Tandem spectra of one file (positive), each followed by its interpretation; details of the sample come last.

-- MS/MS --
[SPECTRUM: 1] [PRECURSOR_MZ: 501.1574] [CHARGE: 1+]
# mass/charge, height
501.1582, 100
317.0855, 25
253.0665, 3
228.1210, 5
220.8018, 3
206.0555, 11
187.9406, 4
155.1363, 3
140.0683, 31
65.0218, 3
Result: The ion is C20H30NaO13+. This scan alone may not settle the call. Retention 40 s.

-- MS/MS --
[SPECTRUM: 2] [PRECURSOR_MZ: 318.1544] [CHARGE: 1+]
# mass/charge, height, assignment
259.1152, 100, 
205.0865, 9, C12H13O3+
201.1231, 14, 
187.0748, 15, C12H11O2+
180.0865, 23, C6H14NO5+
157.0861, 13, C8H13O3+
150.0633, 7, 
149.0598, 13, C9H9O2+
145.0497, 43, C6H9O4+
139.0753, 4, C8H11O2+
127.0390, 23, C6H7O3+
121.0649, 69, C8H9O+
115.0753, 26, C6H11O2+
97.0649, 15, C6H9O+
97.0285, 22, C5H5O2+
91.0391, 9, C3H7O3+
86.0965, 5, 
85.0286, 97, C4H5O2+
71.0496, 10, C4H7O+
69.0702, 17, C5H9+
61.0289, 7, C2H5O2+
60.0814, 10, 
Result: The ion is C14H24NO7+. Likely class: Organooxygen compounds. (p = 1.00). Retention 40 s.

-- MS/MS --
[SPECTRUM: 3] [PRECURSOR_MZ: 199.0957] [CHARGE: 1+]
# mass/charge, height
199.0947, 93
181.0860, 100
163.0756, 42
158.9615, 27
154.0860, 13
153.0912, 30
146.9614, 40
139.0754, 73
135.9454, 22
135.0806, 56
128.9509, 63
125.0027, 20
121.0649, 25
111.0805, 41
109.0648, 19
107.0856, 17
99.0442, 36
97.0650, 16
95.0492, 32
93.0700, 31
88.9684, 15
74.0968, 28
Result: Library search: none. No formula scored well. Losses from the precursor: H2O to 181.0860, 2 H2O to 163.0756, C2H4O2 to 139.0754, CH2O2 + H2O to 135.0806. Small ions: 107.0856 C8H11+, 93.0700 C7H9+. Retention 40 s.

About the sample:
Source: Homo sapiens
Instrument: Q Exactive
Extract: ethanol-water (9:1)
Material: feces
Method: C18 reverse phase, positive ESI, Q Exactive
Tags: SEED, untargeted metabolomics, fecal
MassIVE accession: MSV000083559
